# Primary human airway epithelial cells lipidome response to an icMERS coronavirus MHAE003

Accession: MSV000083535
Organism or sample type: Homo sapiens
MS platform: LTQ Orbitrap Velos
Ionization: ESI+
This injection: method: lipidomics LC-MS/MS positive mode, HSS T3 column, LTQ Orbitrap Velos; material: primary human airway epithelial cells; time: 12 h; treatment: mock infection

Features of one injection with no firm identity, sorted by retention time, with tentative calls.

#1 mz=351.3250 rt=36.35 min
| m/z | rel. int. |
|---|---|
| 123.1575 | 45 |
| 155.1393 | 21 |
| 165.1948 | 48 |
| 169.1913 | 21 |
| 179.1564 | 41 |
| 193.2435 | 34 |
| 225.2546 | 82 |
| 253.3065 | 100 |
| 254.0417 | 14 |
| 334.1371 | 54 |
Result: Composition C23H43O2+; not identified further. A better scan would help confirm this. Much of the strong signal is not assigned to this ion.

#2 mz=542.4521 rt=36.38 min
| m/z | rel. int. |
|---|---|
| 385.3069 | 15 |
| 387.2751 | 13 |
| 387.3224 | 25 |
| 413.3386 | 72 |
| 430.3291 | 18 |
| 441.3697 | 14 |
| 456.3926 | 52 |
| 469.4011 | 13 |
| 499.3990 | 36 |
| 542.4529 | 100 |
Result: Candidate ion formulas, none certain: C30H60N3O5+, score 0.11.

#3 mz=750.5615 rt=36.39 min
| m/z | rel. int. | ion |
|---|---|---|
| 184.0731 | 100 | C5H15NO4P+ |
| 185.0771 | 17 |  |
| 186.0773 | 10 |  |
| 195.0349 | 6 |  |
| 227.2006 | 17 | C14H27O2+ |
| 255.2312 | 16 | C16H31O2+ |
| 283.2645 | 4 | C18H35O2+ |
| 495.2693 | 5 | C23H44O9P+ |
| 551.3247 | 7 |  |
| 692.4443 | 6 |  |
Result: Ion formula probably C40H81NO9P+. Likely class: Glycerophospholipids. (p = 0.83)

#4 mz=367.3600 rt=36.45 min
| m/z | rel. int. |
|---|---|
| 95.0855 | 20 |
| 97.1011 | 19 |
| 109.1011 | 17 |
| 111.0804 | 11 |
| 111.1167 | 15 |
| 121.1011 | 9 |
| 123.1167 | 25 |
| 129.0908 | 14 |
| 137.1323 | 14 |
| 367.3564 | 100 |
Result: Small ions: 137.1323 C10H17+, 123.1167 C9H15+, 121.1011 C9H13+, 111.1167 C8H15+, 109.1011 C8H13+, 97.1011 C7H13+, 95.0855 C7H11+.

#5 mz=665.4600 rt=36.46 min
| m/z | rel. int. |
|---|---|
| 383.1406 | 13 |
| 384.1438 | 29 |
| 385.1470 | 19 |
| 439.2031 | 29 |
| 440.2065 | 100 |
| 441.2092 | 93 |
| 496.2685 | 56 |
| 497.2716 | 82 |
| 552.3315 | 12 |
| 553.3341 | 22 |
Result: Ion formula probably C42H64O4P+. The selected precursor is its M+2 isotope peak.

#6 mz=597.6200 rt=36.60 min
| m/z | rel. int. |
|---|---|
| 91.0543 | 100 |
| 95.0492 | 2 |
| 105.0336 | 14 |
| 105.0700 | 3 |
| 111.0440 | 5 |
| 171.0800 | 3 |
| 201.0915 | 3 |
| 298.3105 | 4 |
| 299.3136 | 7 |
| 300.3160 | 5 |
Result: Small ions: 91.0543 C7H7+. Often a marker: 91.0543 (benzyl or tropylium); isomers are possible. Candidate ion formulas, none certain: C39H81O3+, score 0.31.

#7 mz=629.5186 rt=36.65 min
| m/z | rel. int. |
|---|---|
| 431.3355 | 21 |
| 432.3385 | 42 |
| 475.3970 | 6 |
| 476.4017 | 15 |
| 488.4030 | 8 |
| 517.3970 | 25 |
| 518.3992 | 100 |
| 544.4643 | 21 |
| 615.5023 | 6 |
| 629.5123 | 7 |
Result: Reads as inorganic or metal-containing ion. A better scan would help confirm this. (p = 0.77)

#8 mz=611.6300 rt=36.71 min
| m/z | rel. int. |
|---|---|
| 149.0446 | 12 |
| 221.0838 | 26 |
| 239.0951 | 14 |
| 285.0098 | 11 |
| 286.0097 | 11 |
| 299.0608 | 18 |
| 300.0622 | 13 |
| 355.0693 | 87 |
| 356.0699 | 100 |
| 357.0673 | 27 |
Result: Reads as siloxane background ion. (p = 0.95)

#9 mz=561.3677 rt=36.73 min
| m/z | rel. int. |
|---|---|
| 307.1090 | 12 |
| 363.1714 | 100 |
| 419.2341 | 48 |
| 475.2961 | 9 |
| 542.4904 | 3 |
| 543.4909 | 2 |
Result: Candidate ion formulas, none certain: C35H49N2O4+, score 0.13.

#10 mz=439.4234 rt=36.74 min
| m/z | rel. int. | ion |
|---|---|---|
| 123.1170 | 11 | C9H15+ |
| 138.1278 | 13 | C9H16N+ |
| 156.1384 | 18 | C9H18NO+ |
| 284.2949 | 18 | C18H38NO+ (C9H17NO lost) |
| 310.3108 | 3 | C20H40NO+ (C7H15NO lost) |
| 327.0782 | 3 |  |
| 350.3419 | 5 | C23H44NO+ (C4H11NO lost) |
| 383.1403 | 4 |  |
| 406.4049 | 7 |  |
| 439.4265 | 100 | precursor |
Result: Tentatively CCCCCCCCCCCCCCCCCC(=O)NC1CC(C)(C)N(O)C(C)(C)C1 or a related isomer (C27H54N2O2, [M+H]+). Likely class: Fatty Acyls. (p = 0.63).
Ranked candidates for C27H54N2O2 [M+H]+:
CCCCCCCCCCCCCCCCCC(=O)NC1CC(C)(C)N(O)C(C)(C)C1: 63%
something else: 37%

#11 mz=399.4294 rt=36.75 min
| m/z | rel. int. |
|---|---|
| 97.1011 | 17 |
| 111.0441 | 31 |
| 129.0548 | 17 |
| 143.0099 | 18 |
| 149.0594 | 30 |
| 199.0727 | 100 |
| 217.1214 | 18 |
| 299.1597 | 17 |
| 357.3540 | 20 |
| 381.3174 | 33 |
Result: Small ions: 97.1011 C7H13+.

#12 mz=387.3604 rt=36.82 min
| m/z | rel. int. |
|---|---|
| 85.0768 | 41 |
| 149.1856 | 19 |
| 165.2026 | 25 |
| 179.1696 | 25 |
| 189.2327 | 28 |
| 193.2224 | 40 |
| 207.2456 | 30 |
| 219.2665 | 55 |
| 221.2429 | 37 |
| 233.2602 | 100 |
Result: Composition C27H47O+; not identified further. A better scan would help confirm this. Much of the strong signal is not assigned to this ion.

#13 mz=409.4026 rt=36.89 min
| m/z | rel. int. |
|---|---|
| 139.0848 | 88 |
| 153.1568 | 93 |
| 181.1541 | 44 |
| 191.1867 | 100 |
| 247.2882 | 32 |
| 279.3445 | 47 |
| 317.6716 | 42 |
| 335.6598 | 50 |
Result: Composition C27H53O2+; not identified further. A better scan would help confirm this. Much of the strong signal is not assigned to this ion.

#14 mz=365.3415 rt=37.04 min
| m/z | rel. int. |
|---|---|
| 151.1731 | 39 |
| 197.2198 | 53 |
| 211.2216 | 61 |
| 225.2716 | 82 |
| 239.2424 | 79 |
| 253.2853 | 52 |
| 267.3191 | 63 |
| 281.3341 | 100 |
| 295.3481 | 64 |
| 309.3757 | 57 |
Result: Composition C24H45O2+; not identified further. A better scan would help confirm this. Much of the strong signal is not assigned to this ion.

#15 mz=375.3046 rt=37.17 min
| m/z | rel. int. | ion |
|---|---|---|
| 207.1165 | 65 | C16H15+ (C12H24 lost) |
| 263.1792 | 24 | C20H23+ (C8H16 lost) |
| 319.2417 | 8 | C24H31+ (C4H8 lost) |
| 360.2808 | 6 |  |
| 375.3037 | 100 | precursor |
Result: Ion formula probably C28H39+. (p = 0.75)

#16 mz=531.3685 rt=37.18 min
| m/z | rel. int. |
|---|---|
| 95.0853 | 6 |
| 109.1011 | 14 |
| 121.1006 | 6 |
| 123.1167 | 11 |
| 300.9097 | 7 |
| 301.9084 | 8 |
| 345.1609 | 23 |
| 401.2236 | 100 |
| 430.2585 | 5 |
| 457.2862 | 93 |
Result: Small ions: 123.1167 C9H15+, 109.1011 C8H13+, 95.0853 C7H11+.

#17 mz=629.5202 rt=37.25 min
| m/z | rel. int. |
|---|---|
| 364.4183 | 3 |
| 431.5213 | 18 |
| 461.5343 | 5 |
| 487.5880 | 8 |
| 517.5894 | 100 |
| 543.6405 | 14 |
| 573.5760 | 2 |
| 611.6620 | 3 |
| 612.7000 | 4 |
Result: Reads as inorganic or metal-containing ion. A better scan would help confirm this. (p = 0.77)

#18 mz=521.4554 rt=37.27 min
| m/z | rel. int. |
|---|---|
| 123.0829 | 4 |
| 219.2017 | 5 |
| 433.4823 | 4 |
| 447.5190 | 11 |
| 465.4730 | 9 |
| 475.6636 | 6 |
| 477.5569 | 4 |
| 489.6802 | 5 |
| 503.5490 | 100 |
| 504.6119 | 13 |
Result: Composition C33H61O4+; not identified further. A better scan would help confirm this.

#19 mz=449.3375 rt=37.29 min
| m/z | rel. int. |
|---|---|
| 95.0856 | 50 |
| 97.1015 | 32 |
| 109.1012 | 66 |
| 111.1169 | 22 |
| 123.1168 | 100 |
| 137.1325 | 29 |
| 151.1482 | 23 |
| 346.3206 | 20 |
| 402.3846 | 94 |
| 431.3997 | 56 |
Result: Small ions: 151.1482 C11H19+, 137.1325 C10H17+, 123.1168 C9H15+, 111.1169 C8H15+, 109.1012 C8H13+, 97.1015 C7H13+, 95.0856 C7H11+.

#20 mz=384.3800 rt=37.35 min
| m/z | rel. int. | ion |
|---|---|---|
| 103.0754 | 10 | C5H11O2+ |
| 298.3104 | 19 | C19H40NO+ (C5H10O lost) |
| 323.3304 | 22 | C22H43O+ (C2H7NO lost) |
| 328.3571 | 4 | C21H46NO+ (C3H4O lost) |
| 338.3418 | 5 | C22H44NO+ (C2H6O lost) |
| 342.3365 | 67 | C21H44NO2+ (C3H6 lost) |
| 354.3728 | 6 | C23H48NO+ (CH2O lost) |
| 356.3522 | 8 | C22H46NO2+ (C2H4 lost) |
| 366.3720 | 9 | C24H48NO+ (H2O lost) |
| 384.3838 | 100 | precursor |
Result: Ion formula probably C24H50NO2+. (p = 0.79)

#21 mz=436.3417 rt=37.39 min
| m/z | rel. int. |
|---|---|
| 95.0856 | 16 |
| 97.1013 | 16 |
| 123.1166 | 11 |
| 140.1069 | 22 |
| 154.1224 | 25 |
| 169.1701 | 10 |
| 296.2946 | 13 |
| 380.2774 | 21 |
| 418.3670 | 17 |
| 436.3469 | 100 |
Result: Candidate ion formulas, none certain: C26H46NO4+, score 0.60. The first would be C26H45NO4 as [M+H]+. If C26H46NO4+: fragments: 380.2774 C22H38NO4+, 296.2946 C19H38NO+, 154.1224 C9H16NO+, 140.1069 C8H14NO+, 123.1166 C9H15+, 97.1013 C7H13+, 95.0856 C7H11+.

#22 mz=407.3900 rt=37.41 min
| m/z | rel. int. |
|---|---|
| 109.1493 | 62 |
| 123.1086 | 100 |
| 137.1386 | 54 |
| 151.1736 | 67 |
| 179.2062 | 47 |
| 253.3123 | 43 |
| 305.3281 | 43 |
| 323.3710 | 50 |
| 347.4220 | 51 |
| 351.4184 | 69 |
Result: Composition C27H51O2+; not identified further. A better scan would help confirm this.

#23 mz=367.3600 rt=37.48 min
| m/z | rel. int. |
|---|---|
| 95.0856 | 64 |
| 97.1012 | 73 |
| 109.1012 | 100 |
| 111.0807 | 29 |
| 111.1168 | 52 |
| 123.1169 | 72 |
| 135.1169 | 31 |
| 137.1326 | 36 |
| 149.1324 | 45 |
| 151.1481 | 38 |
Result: Small ions: 151.1481 C11H19+, 149.1324 C11H17+, 137.1326 C10H17+, 135.1169 C10H15+, 123.1169 C9H15+, 111.1168 C8H15+, 109.1012 C8H13+, 97.1012 C7H13+, 95.0856 C7H11+.

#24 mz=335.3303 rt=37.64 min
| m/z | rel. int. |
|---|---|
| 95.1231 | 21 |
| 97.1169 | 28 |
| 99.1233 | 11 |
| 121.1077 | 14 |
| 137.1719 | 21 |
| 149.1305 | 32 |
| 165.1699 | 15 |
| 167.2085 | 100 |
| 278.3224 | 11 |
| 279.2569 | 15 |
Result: Composition C23H43O+; not identified further. A better scan would help confirm this. Much of the strong signal is not assigned to this ion.

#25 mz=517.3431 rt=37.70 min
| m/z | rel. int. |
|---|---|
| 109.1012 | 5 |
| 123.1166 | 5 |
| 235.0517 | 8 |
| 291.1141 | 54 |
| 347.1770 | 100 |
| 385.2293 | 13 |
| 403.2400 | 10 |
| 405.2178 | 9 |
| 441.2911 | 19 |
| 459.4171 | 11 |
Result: Small ions: 123.1166 C9H15+, 109.1012 C8H13+. Candidate ion formulas, none certain: C31H50O4P+, score 0.20.

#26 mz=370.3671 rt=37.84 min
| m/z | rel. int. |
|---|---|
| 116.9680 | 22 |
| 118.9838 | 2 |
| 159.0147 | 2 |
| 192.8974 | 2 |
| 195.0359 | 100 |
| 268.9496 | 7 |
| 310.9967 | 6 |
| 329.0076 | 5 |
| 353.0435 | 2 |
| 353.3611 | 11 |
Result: Ion formula probably C23H48NO2+. A better scan would help confirm this. Much of the strong signal is not assigned to this ion.

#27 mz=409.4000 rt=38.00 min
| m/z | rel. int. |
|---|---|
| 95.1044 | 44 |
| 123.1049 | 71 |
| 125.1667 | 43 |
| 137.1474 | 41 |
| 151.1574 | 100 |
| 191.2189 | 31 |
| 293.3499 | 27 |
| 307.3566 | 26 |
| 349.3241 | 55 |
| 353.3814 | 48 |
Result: Composition C27H53O2+; not identified further. A better scan would help confirm this. Much of the strong signal is not assigned to this ion.

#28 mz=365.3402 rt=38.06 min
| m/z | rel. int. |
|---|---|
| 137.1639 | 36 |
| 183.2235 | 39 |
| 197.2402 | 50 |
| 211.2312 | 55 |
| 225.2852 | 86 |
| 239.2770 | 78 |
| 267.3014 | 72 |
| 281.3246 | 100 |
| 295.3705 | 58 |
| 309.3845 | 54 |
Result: Composition C24H45O2+; not identified further. A better scan would help confirm this. Much of the strong signal is not assigned to this ion.

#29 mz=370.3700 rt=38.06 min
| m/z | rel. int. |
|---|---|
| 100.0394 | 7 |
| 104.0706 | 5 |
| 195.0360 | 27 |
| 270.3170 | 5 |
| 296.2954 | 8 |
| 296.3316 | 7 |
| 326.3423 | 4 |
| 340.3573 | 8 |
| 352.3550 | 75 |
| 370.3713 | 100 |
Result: Small ions: 104.0706 C4H10NO2+, 100.0394 C4H6NO2+.

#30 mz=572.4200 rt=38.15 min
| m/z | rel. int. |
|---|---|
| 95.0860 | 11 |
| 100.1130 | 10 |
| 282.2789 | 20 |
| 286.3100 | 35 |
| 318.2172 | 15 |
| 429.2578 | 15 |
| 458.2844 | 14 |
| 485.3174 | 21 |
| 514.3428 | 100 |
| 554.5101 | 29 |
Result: Small ions: 100.1130 C6H14N+, 95.0860 C7H11+.

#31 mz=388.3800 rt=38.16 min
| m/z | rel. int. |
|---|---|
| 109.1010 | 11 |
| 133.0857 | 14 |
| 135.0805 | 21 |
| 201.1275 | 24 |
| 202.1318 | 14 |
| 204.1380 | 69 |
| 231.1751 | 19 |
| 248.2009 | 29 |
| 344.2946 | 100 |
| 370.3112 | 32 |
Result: Small ions: 109.1010 C8H13+.

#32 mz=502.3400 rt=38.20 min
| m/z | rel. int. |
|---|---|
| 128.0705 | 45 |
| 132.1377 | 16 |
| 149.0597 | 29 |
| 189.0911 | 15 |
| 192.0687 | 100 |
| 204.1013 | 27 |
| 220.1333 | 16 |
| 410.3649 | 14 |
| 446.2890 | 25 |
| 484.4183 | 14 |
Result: Small ions: 132.1377 C7H18NO+.

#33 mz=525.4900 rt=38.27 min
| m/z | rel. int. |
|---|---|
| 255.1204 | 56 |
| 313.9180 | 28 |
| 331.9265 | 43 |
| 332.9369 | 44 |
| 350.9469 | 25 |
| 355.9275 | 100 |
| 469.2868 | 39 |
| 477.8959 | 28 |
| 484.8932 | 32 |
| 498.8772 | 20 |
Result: No confident match or formula.

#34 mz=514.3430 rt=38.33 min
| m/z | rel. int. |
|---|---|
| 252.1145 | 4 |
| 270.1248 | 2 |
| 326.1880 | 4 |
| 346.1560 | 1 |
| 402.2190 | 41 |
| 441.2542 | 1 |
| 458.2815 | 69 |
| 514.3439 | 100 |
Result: Neutral losses: C4H8 to 458.2815. Candidate ion formulas, none certain: C31H49NO3P+, score 0.14.
